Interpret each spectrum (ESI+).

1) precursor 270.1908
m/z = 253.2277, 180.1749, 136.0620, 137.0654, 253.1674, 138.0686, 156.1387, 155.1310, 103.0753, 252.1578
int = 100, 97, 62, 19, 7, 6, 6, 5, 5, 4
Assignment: Best ion formula, uncertain: C11H28NO6+. This ion alone may not settle the call. It comes off at 3.8 min.

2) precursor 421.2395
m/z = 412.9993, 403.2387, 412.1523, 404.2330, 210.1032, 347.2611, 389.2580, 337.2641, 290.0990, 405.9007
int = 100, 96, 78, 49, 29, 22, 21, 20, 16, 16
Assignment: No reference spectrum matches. No confident formula. It comes off at 4.0 min.

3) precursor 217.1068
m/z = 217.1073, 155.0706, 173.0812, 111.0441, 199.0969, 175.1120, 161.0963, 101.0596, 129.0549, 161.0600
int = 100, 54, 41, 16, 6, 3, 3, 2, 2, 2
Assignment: Best ion formula, uncertain: C10H17O5+. This spectrum alone may not be enough to confirm it. Estimated probability 0.71. It comes off at 4.8 min.
Structure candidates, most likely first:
  Lactone G (AA-DEG), O=C1CCCCC(=O)OCCOCCO1 as [M+H]+ (27%)
  bis(2-hydroxyethyl) hexanedioate, O=C(CCCCC(=O)OCCO)OCCO as [M+H-H2O]+ (11%)
  not listed (62%)

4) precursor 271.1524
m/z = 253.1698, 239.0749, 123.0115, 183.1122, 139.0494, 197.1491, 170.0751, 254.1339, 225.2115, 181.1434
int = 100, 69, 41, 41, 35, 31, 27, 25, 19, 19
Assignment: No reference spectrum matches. No confident formula. It comes off at 4.9 min.

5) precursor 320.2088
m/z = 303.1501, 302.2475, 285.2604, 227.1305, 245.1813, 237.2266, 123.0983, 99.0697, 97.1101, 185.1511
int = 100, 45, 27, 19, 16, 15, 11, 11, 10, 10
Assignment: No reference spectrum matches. No confident formula. It comes off at 5.4 min.

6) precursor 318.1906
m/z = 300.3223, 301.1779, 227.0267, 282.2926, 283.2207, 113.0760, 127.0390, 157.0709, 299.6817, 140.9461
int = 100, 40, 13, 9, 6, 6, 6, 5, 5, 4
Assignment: Best ion formula, uncertain: C15H28NO6+. A better scan would help confirm this. Some main peaks are unassigned, so the spectrum may be mixed. It comes off at 5.5 min.

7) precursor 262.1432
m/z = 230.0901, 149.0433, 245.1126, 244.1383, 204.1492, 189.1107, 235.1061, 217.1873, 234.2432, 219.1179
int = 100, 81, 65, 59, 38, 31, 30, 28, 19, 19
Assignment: Best ion formula, uncertain: C15H20NO3+. Some main peaks are unassigned, so the spectrum may be mixed. It comes off at 6.9 min.

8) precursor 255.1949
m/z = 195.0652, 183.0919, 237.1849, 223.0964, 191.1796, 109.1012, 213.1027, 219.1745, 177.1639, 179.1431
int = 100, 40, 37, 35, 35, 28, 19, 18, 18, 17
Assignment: C15H27O3+; most likely C15H26O3 as [M+H]+. No structure assigned. It comes off at 7.6 min.

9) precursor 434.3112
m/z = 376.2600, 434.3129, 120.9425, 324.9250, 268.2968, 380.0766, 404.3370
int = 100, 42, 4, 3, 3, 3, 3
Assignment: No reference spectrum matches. No confident formula. It comes off at 8.1 min.

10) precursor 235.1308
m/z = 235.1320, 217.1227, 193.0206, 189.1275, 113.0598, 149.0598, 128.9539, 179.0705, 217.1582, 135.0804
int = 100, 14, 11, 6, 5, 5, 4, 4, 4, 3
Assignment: C14H19O3+; most likely C14H18O3 as [M+H]+. No structure assigned. Estimated probability 0.83. It comes off at 9.1 min.

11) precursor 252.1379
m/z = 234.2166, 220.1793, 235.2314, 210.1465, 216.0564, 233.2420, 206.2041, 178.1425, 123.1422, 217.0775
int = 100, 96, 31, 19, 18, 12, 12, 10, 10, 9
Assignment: Ion formula C17H18NO+; adduct and structure open. A better scan would help confirm this. Some main peaks are unassigned, so the spectrum may be mixed. It comes off at 9.4 min.

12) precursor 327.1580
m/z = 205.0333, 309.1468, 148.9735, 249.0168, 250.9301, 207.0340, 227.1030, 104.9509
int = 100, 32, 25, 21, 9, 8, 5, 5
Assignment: Ion formula C20H23O4+; adduct and structure open. A better scan would help confirm this. Some main peaks are unassigned, so the spectrum may be mixed. It comes off at 9.7 min.

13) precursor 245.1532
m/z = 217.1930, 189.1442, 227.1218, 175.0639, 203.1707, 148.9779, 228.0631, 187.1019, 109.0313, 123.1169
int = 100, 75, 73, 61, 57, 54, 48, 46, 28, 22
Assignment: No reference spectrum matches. No confident formula. Small ions: 123.1169 C9H15+. It comes off at 9.9 min.

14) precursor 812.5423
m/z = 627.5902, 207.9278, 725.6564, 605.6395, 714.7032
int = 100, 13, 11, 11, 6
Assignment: Best ion formula, uncertain: C44H79NO10P+. A better scan would help confirm this. It comes off at 10.1 min.

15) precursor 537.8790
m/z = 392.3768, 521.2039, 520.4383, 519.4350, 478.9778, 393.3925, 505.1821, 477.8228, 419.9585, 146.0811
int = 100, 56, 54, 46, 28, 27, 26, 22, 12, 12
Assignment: Reads as inorganic or metal-containing ion. A better scan would help confirm this. Estimated probability 0.78. It comes off at 10.6 min.

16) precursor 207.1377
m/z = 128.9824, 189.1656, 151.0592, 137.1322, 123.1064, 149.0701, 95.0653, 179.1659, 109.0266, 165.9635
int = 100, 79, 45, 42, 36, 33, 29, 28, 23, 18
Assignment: Ion formula C13H19O2+; adduct and structure open. A better scan would help confirm this. Some main peaks are unassigned, so the spectrum may be mixed. It comes off at 11.3 min.

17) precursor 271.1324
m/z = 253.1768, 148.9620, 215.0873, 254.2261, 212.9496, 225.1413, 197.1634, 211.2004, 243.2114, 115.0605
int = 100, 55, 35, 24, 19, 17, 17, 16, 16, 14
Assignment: Ion formula C17H19O3+; adduct and structure open. A better scan would help confirm this. Some main peaks are unassigned, so the spectrum may be mixed. It comes off at 11.4 min.

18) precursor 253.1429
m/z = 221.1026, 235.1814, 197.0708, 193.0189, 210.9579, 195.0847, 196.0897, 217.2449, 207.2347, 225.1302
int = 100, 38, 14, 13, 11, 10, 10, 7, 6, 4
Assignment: Ion formula C14H21O4+; adduct and structure open. A better scan would help confirm this. Some main peaks are unassigned, so the spectrum may be mixed. It comes off at 11.6 min.

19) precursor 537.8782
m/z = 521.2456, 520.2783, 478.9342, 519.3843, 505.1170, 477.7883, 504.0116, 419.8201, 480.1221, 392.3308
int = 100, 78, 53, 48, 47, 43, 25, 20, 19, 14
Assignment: Reads as inorganic or metal-containing ion. A better scan would help confirm this. Estimated probability 0.78. It comes off at 11.9 min.

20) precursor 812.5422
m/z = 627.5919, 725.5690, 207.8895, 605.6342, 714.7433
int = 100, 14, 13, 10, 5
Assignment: Best ion formula, uncertain: C44H79NO10P+. It comes off at 12.0 min.

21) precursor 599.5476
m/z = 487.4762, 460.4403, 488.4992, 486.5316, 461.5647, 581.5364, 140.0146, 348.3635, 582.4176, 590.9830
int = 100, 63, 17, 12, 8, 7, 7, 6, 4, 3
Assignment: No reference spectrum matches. Formula candidates: C39H71N2O2+ 0.52. Top candidate: [M+H]+ of C39H70N2O2. It comes off at 12.1 min.

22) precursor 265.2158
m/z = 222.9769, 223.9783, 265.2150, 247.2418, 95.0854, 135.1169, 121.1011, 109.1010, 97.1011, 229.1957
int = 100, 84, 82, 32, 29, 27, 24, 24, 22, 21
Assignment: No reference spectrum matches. No confident formula. Losses from the precursor: 2 H2O to 229.1957. Small ions: 135.1169 C10H15+, 121.1011 C9H13+, 109.1010 C8H13+, 97.1011 C7H13+, 95.0854 C7H11+. It comes off at 12.5 min.

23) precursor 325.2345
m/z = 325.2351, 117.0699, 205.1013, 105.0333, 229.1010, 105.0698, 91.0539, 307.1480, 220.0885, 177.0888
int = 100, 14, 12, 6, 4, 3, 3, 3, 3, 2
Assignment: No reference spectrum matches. No confident formula. Small ions: 117.0699 C9H9+, 105.0698 C8H9+, 91.0539 C7H7+. It comes off at 13.0 min.

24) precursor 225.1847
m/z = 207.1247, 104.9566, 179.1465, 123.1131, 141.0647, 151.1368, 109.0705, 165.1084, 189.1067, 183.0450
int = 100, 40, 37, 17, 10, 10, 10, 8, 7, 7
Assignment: Ion formula C14H25O2+; adduct and structure open. A better scan would help confirm this. Some main peaks are unassigned, so the spectrum may be mixed. It comes off at 13.5 min.

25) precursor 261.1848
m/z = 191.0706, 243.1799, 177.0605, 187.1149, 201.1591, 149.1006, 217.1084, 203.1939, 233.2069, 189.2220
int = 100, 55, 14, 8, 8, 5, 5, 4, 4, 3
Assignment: Ion formula C17H25O2+; adduct and structure open. A better scan would help confirm this. Some main peaks are unassigned, so the spectrum may be mixed. It comes off at 14.3 min.

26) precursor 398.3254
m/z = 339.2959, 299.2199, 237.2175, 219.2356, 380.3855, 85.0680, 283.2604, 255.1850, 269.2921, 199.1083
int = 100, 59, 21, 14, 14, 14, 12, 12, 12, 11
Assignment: Ion formula C23H44NO4+; adduct and structure open. A better scan would help confirm this. It comes off at 14.8 min.

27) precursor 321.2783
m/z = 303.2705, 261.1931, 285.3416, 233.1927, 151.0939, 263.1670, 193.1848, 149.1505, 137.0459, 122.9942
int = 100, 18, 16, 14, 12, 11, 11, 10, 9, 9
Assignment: Ion formula C21H37O2+; adduct and structure open. A better scan would help confirm this. It comes off at 15.4 min.

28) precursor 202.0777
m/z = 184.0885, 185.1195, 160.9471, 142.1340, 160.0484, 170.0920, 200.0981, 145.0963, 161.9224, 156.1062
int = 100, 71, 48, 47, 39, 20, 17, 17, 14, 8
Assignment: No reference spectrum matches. No confident formula. It comes off at 15.4 min.

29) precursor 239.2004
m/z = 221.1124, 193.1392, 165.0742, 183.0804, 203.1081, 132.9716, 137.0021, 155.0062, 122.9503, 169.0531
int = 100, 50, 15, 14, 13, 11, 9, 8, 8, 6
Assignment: Ion formula C15H27O2+; adduct and structure open. A better scan would help confirm this. Some main peaks are unassigned, so the spectrum may be mixed. It comes off at 15.6 min.

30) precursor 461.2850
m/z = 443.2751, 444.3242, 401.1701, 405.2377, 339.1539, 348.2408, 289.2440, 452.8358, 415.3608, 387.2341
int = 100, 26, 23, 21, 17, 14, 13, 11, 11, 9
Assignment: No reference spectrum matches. Formula candidates: C22H41N2O8+ 0.65. Top candidate: [M+H]+ of C22H40N2O8. Losses from the precursor: H2O to 443.2751. It comes off at 16.2 min.

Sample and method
Organism: Homo sapiens
Mass spectrometer: LTQ Orbitrap Velos
Preparation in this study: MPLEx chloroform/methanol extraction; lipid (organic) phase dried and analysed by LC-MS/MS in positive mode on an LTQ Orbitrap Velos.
Material: Calu-3 2B4 cells
Time: 0 hours
Method: lipidomics, positive mode
Treatment: mock infection
Dataset: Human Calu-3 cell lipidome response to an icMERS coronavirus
